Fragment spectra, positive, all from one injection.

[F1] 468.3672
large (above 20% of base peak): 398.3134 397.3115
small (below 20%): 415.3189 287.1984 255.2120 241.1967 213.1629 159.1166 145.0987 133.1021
The ion is C27H50NO5+. This scan alone may not settle the call. Retention 6.1 min.

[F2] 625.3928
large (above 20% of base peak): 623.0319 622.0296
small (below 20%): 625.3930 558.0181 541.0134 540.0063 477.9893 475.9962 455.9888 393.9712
Ion formula probably C34H57O10+. The call may need more than this one scan. Much of the strong signal is not assigned to this ion. Retention 6.7 min.

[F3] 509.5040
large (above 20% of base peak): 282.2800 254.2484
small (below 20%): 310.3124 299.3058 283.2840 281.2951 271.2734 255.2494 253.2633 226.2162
The ion is C32H65N2O2+. This scan alone may not settle the call. Retention 10.6 min.

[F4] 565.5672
large (above 20% of base peak): 310.3102 [C20H40NO+] 299.3033 283.2859 282.2791 [C18H36NO+]
small (below 20%): 565.5702 [precursor] 328.3398 327.3359 [C20H43N2O+] 311.3146 309.3274 281.2946 [C18H37N2+]
Likely N-[2-(hexadecanoylamino)ethyl]octadecanamide, CCCCCCCCCCCCCCCCCC(=O)NCCNC(=O)CCCCCCCCCCCCCCC or a close isomer (C36H72N2O2, [M+H]+). Retention 10.3 min.
Possible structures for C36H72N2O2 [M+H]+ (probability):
- 0.73 N-[2-(hexadecanoylamino)ethyl]octadecanamide, CCCCCCCCCCCCCCCCCC(=O)NCCNC(=O)CCCCCCCCCCCCCCC
- 0.27 something else

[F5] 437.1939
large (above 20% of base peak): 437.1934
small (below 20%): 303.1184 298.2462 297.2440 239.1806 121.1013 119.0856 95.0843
Ion formula probably C24H30NaO6+. This scan alone may not settle the call. Retention 5.8 min.

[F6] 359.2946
large (above 20% of base peak): 359.2948 [precursor] 163.1476 [C12H19+] 161.1329 [C12H17+] 149.1320 [C11H17+] 147.1174 [C11H15+] 135.1164 [C10H15+] 121.1006 [C9H13+] 109.1011 [C8H13+] 107.0852 [C8H11+] 95.0855 [C7H11+]
[M+H-H2O]+ of C24H40O3; best candidate, uncertain: Lithocholic acid, CC(CCC(=O)O)C1CCC2C3CCC4CC(O)CCC4(C)C3CCC12C. Retention 6.9 min.
Possible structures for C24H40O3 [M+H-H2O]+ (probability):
- 0.60 Lithocholic acid, CC(CCC(=O)O)C1CCC2C3CCC4CC(O)CCC4(C)C3CCC12C
- 0.04 CC(CCC(=O)O)C1CCC2C3CCC4CCCC(O)C4(C)C3CCC12C
- 0.03 7alpha-Hydroxy-5beta-cholan-24-oic Acid, CC(CCC(=O)O)C1CCC2C3C(O)CC4CCCCC4(C)C3CCC12C
- 0.33 something else

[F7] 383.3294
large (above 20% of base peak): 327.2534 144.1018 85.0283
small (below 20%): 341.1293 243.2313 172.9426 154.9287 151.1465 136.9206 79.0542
Small ions: 144.1018 C7H14NO2+, 85.0283 C4H5O2+, 79.0542 C6H7+. Retention 6.1 min.

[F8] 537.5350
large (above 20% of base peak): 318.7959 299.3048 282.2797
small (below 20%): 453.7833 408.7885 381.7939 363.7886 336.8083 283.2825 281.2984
The ion is C34H69N2O2+. Retention 10.2 min.

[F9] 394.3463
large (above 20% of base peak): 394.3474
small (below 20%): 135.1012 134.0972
The ion is C28H44N+. This scan alone may not settle the call. Retention 9.9 min.

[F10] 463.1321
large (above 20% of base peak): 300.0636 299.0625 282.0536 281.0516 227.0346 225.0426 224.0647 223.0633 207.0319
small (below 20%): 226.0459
No confident match or formula. Retention 7.7 min.

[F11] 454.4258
large (above 20% of base peak): 436.4148 [C28H54NO2+ loss of H2O] 408.4194 [C27H54NO+ loss of CH2O2] 271.3188 270.3159 [C18H40N+] 268.3001 [C18H38N+] 184.1331 [C10H18NO2+] 166.1223 [C10H16NO+] 138.1274 [C9H16N+]
small (below 20%): 167.1253 121.1009 [C9H13+]
Tentatively 10-(octadecylamino)-10-oxodecanoic acid, CCCCCCCCCCCCCCCCCCNC(=O)CCCCCCCCC(=O)O or a related isomer (C28H55NO3, [M+H]+). Likely class: Fatty Acyls. Retention 9.2 min.
Possible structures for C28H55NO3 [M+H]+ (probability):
- 0.69 10-(octadecylamino)-10-oxodecanoic acid, CCCCCCCCCCCCCCCCCCNC(=O)CCCCCCCCC(=O)O
- 0.31 something else

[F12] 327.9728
large (above 20% of base peak): 327.9724 [precursor] 291.9961 [C9H5ClF6NO+ loss of HCl] 264.9869 142.0051 [C6H5ClNO+]
small (below 20%): 293.9910 293.0050 177.9809 [C6H6Cl2NO+] 144.0028 [C3H5ClF2NO+] 143.0121 [C6H6ClNO+•] 116.9904
Likely formula C9H5Cl2F6NO ([M+H]+, ion C9H6Cl2F6NO+). Retention 6.4 min.
Possible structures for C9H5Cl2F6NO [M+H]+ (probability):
- 0.48 2,5-dichloro-4-(1,1,2,3,3,3-hexafluoropropoxy)aniline, Nc1cc(Cl)c(OC(F)(F)C(F)C(F)(F)F)cc1Cl
- 0.03 Nc1c(Cl)cc(OC(F)(F)C(F)C(F)(F)F)cc1Cl (in silico)
- 0.49 something else

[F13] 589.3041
large (above 20% of base peak): 464.2189 [C31H30NO3+] 300.1431 299.1379 [C17H19N2O3+] 180.1001 [C8H12N4O+•]
small (below 20%): 492.2271 [C31H30N3O3+ loss of C2H11NO3] 465.2236 304.1730 303.1682 [C17H23N2O3+] 301.1493 297.1259 [C22H17O+]
Tentatively C=CC1=C(C)C(Cc2[nH]c(Cc3[nH]c(C=C4NC(=O)C(C)=C4CC)c(C)c3CCC(=O)O)c(CCC(=O)O)c2C)NC1=O or a related isomer (C33H40N4O6, [M+H]+). Retention 6.9 min.

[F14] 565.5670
large (above 20% of base peak): 327.3366 [C20H43N2O+] 311.3134 310.3107 [C20H40NO+] 299.3050 [C18H39N2O+] 283.2821 282.2791 [C18H36NO+]
small (below 20%): 565.5642 [precursor] 328.3407 309.3262 [C20H41N2+] 281.2949 [C18H37N2+]
Likely N-[2-(hexadecanoylamino)ethyl]octadecanamide, CCCCCCCCCCCCCCCCCC(=O)NCCNC(=O)CCCCCCCCCCCCCCC or a close isomer (C36H72N2O2, [M+H]+). Likely class: Fatty Acyls. Retention 9.8 min.
Possible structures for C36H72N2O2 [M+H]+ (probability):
- 0.73 N-[2-(hexadecanoylamino)ethyl]octadecanamide, CCCCCCCCCCCCCCCCCC(=O)NCCNC(=O)CCCCCCCCCCCCCCC
- 0.27 something else

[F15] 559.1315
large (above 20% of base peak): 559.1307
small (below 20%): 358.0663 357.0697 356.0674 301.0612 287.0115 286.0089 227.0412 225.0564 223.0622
Likely siloxane background ion. This scan alone may not settle the call. Retention 8.4 min.

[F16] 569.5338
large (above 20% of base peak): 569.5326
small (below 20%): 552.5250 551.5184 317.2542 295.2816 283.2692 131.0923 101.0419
Likely inorganic or metal-containing ion. This scan alone may not settle the call. Retention 8.4 min.

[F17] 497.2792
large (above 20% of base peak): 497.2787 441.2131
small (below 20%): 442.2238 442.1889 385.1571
Ion formula probably C28H43NaO4P+. Another ion of the same compound would help confirm this. Retention 8.3 min.

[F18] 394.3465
large (above 20% of base peak): 394.3459 [precursor]
small (below 20%): 379.3138 323.2636 134.0961 [C9H12N+]
Likely DODPA, CC(C)(C)CC(C)(C)c1ccc(Nc2ccc(C(C)(C)CC(C)(C)C)cc2)cc1 or a close isomer (C28H43N, [M+H]+). Likely class: Benzene and substituted derivatives. Retention 9.9 min.
Possible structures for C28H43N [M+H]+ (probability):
- 0.47 DODPA, CC(C)(C)CC(C)(C)c1ccc(Nc2ccc(C(C)(C)CC(C)(C)C)cc2)cc1
- 0.08 CCCCCC(C)(C)c1ccc(Nc2ccc(C(C)(C)CCCCC)cc2)cc1
- 0.04 CCC(C)(C)C(C)(C)c1ccc(Nc2ccc(C(C)(C)C(C)(C)CC)cc2)cc1
- 0.41 something else

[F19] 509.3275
large (above 20% of base peak): 285.0779 [C13H17O5S+] 245.0477 [C10H13O5S+] 165.0905 [C10H13O2+]
small (below 20%): 465.3410 401.1617 286.0890 247.0388 246.0545 [C10H14O5S+•] 205.1201 166.0963
Likely formula C29H48O5S ([M+H]+, ion C29H49O5S+). Retention 6.5 min.
Possible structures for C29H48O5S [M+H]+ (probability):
- 0.10 Cc1c(C)c2c(c(C)c1OS(=O)(=O)O)CCC(C)(C=CCC(C)CCCC(C)CCCC(C)C)O2 (in silico)
- 0.90 something else

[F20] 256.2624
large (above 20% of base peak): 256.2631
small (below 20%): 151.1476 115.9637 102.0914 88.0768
Ion formula probably C16H34NO+. Retention 7.8 min.

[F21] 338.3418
large (above 20% of base peak): 163.1478 [C12H19+] 135.1171 [C10H15+] 121.1020 111.0798 [C7H11O+] 109.1008 [C8H13+] 97.1010 [C7H13+] 95.0852 [C7H11+] 93.0692 [C7H9+] 83.0851 [C6H11+] 81.0705 [C6H9+]
Likely formula C22H43NO ([M+H]+, ion C22H44NO+). Likely class: Fatty Acyls. Retention 9.2 min.

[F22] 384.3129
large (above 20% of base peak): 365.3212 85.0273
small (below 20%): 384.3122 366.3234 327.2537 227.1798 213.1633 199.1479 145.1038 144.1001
Unassigned. Retention 6.1 min.

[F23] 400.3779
large (above 20% of base peak): 312.2965 311.2949 [C20H39O2+ loss of C4H11NO]
small (below 20%): 400.3786 [precursor] 388.2113 373.1917 228.1398 213.1119 174.0897 133.9745 115.9635
The ion is C24H50NO3+. This scan alone may not settle the call. Retention 7.6 min.

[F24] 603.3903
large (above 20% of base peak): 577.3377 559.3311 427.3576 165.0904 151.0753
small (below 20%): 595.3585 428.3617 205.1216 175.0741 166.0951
Mass differences fit C6H8O6 to 427.3576. Small ions: 151.0753 C9H11O2+. Retention 5.8 min.

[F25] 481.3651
large (above 20% of base peak): 481.3647 [precursor] 441.3703 423.3636 229.1963 203.1784 [C15H23+] 189.1637 [C14H21+] 175.1481 [C13H19+] 165.0910 [C10H13O2+] 163.1474 [C12H19+] 135.1172 [C10H15+]
Likely formula C30H50O3 ([M+Na]+, ion C30H50NaO3+). Retention 7.3 min.

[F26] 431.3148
large (above 20% of base peak): 429.3287 135.0800 [C9H11O+] 119.0854 [C9H11+] 107.0866
small (below 20%): 395.2962 159.1174 120.0890 111.0461 109.1004 [C8H13+] 105.0686
Likely formula C27H42O4 ([M+H]+, ion C27H43O4+). This scan alone may not settle the call. Retention 5.8 min.

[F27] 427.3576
large (above 20% of base peak): 191.1077 177.0915 [C11H13O2+] 165.0906 [C10H13O2+] 149.0961 [C10H13O+]
small (below 20%): 427.3531 [precursor] 219.1381 [C14H19O2+] 205.1240 203.1061 [C13H15O2+] 137.0943 97.1017 [C7H13+]
Likely formula C29H46O2 ([M+H]+, ion C29H47O2+). This scan alone may not settle the call. Retention 8.3 min.
Possible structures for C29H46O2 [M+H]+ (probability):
- 0.30 CC(C)=CCCC(C)=CCCC(C)CCCC1(C)CCc2c(C)c(O)c(C)c(C)c2O1
- 0.05 CC(C)=CCCC(C)=CCCC(C)=CCCC(C)CCc1c(C)c(O)c(C)c(C)c1O
- 0.65 something else

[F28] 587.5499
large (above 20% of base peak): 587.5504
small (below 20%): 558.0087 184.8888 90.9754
The ion is C36H72N2NaO2+. Another ion of the same compound would help confirm this. Retention 9.7 min.

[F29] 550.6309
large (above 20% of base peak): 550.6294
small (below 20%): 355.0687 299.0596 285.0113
Likely siloxane background ion. Retention 8.5 min.

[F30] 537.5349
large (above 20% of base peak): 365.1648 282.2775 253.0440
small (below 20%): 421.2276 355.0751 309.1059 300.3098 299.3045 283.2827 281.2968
Likely N-[2-(hexadecanoylamino)ethyl]hexadecanamide, CCCCCCCCCCCCCCCC(=O)NCCNC(=O)CCCCCCCCCCCCCCC or a close isomer (C34H68N2O2, [M+H]+). Retention 9.7 min.

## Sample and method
Species: Acinonyx jubatus
Acquired on: maXis
Preparation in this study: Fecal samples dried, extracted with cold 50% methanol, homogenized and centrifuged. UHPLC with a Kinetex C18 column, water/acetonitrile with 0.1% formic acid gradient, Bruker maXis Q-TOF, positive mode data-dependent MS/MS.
Extract: 50% methanol
Material: feces
Method: C18 UHPLC, maXis Q-TOF, positive mode
Treatment: beef-only diet
Dataset: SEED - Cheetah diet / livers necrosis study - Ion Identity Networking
Tags: cheetah, liver, diet, food, fecal
